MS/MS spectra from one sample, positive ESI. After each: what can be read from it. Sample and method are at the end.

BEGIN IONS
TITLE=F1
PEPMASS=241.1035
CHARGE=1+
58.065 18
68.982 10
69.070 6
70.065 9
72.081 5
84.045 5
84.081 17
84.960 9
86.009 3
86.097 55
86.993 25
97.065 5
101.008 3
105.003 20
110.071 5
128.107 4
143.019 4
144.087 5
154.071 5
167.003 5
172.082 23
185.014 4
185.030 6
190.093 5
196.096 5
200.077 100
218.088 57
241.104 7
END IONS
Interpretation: By mass alone: 97.065 C6H9O+, 69.070 C5H9+. Eluted at 0.3 min.

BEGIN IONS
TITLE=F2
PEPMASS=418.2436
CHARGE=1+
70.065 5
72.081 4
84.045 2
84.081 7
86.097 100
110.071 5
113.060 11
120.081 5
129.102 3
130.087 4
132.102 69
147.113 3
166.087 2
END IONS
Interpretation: Ion formula probably C20H36NO8+. Eluted at 0.5 min.
Peaks: 132.102 C6H14NO2+; 120.081 C8H10N+; 113.060 C6H9O2+; 86.097 C5H12N+; 84.081 C5H10N+; 70.065 C4H8N+

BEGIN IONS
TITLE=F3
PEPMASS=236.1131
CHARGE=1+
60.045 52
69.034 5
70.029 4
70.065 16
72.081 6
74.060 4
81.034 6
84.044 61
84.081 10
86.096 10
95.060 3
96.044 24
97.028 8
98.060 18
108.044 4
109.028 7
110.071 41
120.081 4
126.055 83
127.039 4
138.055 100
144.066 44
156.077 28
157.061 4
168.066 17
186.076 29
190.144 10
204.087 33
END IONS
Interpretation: Tentatively Methyl 2-acetamido-2-deoxy-glucopyranoside, COC1OC(CO)C(O)C(O)C1NC(C)=O or a related isomer (C9H17NO6, [M+H]+). Likely class: Organooxygen compounds. Eluted at 0.4 min.
Peaks: 204.087 C8H14NO5+; 186.076 C8H12NO4+; 168.066 C8H10NO3+; 144.066 C6H10NO3+; 138.055 C7H8NO2+; 127.039 C6H7O3+; 126.055 C6H8NO2+; 109.028 C6H5O2+; 98.060 C5H8NO+; 97.028 C5H5O2+; 96.044 C5H6NO+; 86.096 C5H12N+; 84.081 C5H10N+; 84.044 C4H6NO+; 81.034 C5H5O+; 72.081 C4H10N+; 70.065 C4H8N+; 70.029 C3H4NO+; 69.034 C4H5O+; 60.045 C2H6NO+
Chance of each structure for C9H17NO6 [M+H]+: Methyl 2-acetamido-2-deoxy-glucopyranoside, COC1OC(CO)C(O)C(O)C1NC(C)=O: 20%; COC1C(O)C(CO)OC(O)C1NC(C)=O: 3%; other: 77%

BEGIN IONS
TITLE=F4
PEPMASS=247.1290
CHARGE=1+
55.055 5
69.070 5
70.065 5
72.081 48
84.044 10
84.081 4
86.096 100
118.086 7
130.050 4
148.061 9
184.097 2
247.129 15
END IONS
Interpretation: [M+H]+ of C10H18N2O5; probably Val-Glu, CC(C)C(N)C(=O)NC(CCC(=O)O)C(=O)O or a near isomer. Likely class: Carboxylic acids and derivatives. Eluted at 0.4 min.
Peaks: 247.129 C10H19N2O5+ precursor; 148.061 C5H10NO4+; 118.086 C5H12NO2+; 86.096 C5H12N+; 84.081 C5H10N+; 84.044 C4H6NO+; 72.081 C4H10N+; 70.065 C4H8N+; 69.070 C5H9+; 55.055 C4H7+
Chance of each structure for C10H18N2O5 [M+H]+: Val-Glu, CC(C)C(N)C(=O)NC(CCC(=O)O)C(=O)O: 71%; other: 29%

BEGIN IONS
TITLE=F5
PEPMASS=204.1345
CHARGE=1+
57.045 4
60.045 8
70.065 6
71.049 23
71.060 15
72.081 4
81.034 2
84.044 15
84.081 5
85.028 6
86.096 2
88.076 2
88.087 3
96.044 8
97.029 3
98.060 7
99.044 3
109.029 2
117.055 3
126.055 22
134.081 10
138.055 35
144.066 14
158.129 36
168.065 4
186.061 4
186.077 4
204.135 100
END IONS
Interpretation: Likely formula C8H17N3O3 ([M+H]+, ion C8H18N3O3+). This scan alone may not settle the call. Eluted at 0.4 min.
Peaks: 204.135 C8H18N3O3+ precursor; 158.129 C7H16N3O+; 144.066 C6H10NO3+; 134.081 C5H12NO3+; 126.055 C6H8NO2+; 117.055 C5H9O3+; 109.029 C6H5O2+; 99.044 C5H7O2+; 98.060 C5H8NO+; 97.029 C5H5O2+; 96.044 C5H6NO+; 88.087 C3H10N3+; 88.076 C4H10NO+; 86.096 C5H12N+; 85.028 C4H5O2+; 84.081 C5H10N+; 84.044 C4H6NO+; 81.034 C5H5O+; 72.081 C4H10N+; 71.060 C3H7N2+; 71.049 C4H7O+; 70.065 C4H8N+; 60.045 C2H6NO+; 57.045 C2H5N2+
Chance of each structure for C8H17N3O3 [M+H]+: CN=C(NC)NCCCC(O)C(=O)O (in silico): 12%; other: 88%

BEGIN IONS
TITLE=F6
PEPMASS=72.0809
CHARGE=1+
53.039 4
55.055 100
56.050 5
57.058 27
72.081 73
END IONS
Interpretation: Composition C4H10N+; not identified further. Eluted at 0.3 min.
Peaks: 72.081 C4H10N+ precursor; 56.050 C3H6N+; 55.055 C4H7+

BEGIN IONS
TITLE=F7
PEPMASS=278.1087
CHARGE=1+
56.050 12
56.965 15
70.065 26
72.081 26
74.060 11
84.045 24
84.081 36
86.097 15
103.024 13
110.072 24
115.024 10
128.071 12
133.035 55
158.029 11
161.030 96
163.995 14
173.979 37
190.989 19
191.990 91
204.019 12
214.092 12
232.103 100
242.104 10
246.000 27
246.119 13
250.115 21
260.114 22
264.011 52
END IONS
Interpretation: Precursor loses CO to 250.115, CH2O2 to 232.103, CH2O2 + H2O to 214.092. By mass alone: 110.072 C5H8N3+, 74.060 C3H8NO+, 72.081 C4H10N+, 70.065 C4H8N+, 56.050 C3H6N+. Possible markers: 110.072 (histidine immonium), 70.065 (proline immonium). Eluted at 0.4 min.

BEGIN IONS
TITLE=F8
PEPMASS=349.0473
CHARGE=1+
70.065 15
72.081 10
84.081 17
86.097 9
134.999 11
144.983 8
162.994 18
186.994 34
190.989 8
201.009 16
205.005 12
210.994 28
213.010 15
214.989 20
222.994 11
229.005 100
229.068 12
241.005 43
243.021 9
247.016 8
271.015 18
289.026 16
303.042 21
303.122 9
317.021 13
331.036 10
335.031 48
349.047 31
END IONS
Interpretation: Likely metal adduct ion. Eluted at 0.3 min.

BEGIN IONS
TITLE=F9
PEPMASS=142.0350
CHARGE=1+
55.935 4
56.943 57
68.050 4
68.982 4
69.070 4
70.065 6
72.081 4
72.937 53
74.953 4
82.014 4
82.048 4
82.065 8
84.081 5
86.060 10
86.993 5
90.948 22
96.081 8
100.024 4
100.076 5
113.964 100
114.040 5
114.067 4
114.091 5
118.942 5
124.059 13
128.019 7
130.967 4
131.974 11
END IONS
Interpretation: Not annotated. Eluted at 0.5 min.

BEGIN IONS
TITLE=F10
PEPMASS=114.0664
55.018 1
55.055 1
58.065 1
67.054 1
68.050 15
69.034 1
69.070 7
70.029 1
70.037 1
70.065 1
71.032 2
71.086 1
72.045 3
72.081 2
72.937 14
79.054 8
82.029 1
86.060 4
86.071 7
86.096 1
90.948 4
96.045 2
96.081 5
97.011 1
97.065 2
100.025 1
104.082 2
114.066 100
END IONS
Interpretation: Composition C4H8N3O+; not identified further. Eluted at 0.5 min.

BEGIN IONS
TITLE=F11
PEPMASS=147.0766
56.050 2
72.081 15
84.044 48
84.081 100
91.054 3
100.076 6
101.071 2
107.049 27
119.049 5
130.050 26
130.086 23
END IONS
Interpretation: Composition C5H11N2O3+; not identified further. Eluted at 0.5 min.

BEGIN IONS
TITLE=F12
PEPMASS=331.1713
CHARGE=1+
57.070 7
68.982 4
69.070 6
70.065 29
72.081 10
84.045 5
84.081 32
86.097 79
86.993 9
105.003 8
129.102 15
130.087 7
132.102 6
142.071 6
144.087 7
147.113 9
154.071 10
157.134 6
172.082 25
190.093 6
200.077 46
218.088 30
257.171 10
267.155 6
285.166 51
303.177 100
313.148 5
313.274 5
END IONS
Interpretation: Precursor loses CO to 303.177, CH2O2 to 285.166. By mass alone: 147.113 C6H15N2O2+, 132.102 C6H14NO2+, 130.087 C6H12NO2+, 129.102 C6H13N2O+, 86.097 C5H12N+, 84.081 C5H10N+, 72.081 C4H10N+, 70.065 C4H8N+, 69.070 C5H9+, 57.070 C4H9+. Possible markers: 86.097 (leucine or isoleucine immonium), 84.081 (lysine or pipecolate immonium), 70.065 (proline immonium). Eluted at 0.4 min.

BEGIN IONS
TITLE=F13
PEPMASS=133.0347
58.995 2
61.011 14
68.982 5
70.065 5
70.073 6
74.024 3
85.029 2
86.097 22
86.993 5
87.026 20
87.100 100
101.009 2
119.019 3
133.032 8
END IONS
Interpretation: Unassigned. Eluted at 0.4 min.

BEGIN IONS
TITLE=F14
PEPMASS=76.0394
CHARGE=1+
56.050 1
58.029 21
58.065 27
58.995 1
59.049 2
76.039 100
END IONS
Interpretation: Likely formula C2H5NO2 ([M+H]+, ion C2H6NO2+). Eluted at 0.4 min.

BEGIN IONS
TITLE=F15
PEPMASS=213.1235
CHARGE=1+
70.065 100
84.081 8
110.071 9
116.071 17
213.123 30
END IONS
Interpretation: [M+H]+ of C10H16N2O3; probably Pro-Pro, O=C(O)C1CCCN1C(=O)C1CCCN1 or a near isomer. Likely class: Carboxylic acids and derivatives. Eluted at 0.4 min.
Peaks: 213.123 C10H17N2O3+ precursor; 116.071 C5H10NO2+; 84.081 C5H10N+; 70.065 C4H8N+
Chance of each structure for C10H16N2O3 [M+H]+: Pro-Pro, O=C(O)C1CCCN1C(=O)C1CCCN1: 77%; other: 23%

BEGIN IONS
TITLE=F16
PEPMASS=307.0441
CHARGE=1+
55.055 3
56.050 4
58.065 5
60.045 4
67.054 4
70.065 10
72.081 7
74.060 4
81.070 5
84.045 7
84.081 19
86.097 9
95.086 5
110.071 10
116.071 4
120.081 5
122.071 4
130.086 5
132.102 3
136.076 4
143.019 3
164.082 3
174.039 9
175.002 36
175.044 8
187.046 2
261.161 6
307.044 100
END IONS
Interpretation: [M+K]+ of C10H12N4O5; best candidate, uncertain: Inosine, O=c1nc[nH]c2c1ncn2C1OC(CO)C(O)C1O. This ion alone may not settle the call. Eluted at 0.4 min.
Peaks: 307.044 C10H12KN4O5+ precursor; 187.046 C5H7N4O4+; 175.002 C5H4KN4O+; 174.039 C6H8NO5+; 164.082 C8H10N3O+; 136.076 C8H10NO+; 122.071 C6H8N3+; 120.081 C8H10N+; 116.071 C5H10NO2+; 110.071 C5H8N3+; 95.086 C7H11+; 84.081 C5H10N+; 84.045 C4H6NO+; 81.070 C6H9+; 74.060 C3H8NO+; 72.081 C4H10N+; 70.065 C4H8N+; 67.054 C5H7+; 60.045 C2H6NO+; 58.065 C3H8N+; 56.050 C3H6N+; 55.055 C4H7+

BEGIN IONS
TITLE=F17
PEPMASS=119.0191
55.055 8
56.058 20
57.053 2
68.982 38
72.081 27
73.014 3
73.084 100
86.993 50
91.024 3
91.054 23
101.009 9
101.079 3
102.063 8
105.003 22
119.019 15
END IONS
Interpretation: Precursor loses CH4O to 86.993. Eluted at 0.4 min.

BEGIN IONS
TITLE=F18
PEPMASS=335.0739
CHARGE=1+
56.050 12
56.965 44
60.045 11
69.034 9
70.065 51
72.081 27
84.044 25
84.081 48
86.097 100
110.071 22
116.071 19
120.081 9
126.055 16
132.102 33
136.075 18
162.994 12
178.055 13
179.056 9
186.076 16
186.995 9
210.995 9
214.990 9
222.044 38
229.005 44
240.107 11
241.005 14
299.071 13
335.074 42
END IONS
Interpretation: By mass alone: 132.102 C6H14NO2+, 126.055 C6H8NO2+, 120.081 C8H10N+, 116.071 C5H10NO2+, 110.071 C5H8N3+, 86.097 C5H12N+, 84.081 C5H10N+, 84.044 C4H6NO+, 72.081 C4H10N+, 70.065 C4H8N+, 69.034 C4H5O+, 60.045 C2H6NO+, 56.050 C3H6N+. Possible markers: 110.071 (histidine immonium), 86.097 (leucine or isoleucine immonium), 84.081 (lysine or pipecolate immonium). Eluted at 0.4 min.

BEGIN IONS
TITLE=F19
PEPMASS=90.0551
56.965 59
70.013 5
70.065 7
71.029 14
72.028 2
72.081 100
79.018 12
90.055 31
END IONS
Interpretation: Composition C3H8NO2+; not identified further. Some main peaks are unassigned, so the spectrum may be mixed. Eluted at 0.4 min.

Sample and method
Species: Mus musculus
Instrument: Q Exactive
Preparation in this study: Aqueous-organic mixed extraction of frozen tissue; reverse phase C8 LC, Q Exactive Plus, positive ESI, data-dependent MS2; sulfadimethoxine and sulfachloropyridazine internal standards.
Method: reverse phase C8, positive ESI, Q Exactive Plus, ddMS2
Material: colon contents
Treatment: Trypanosoma cruzi infection
Time: 12 days post infection
Data set: Mice GIMap Large-Intestine Positive
Accession: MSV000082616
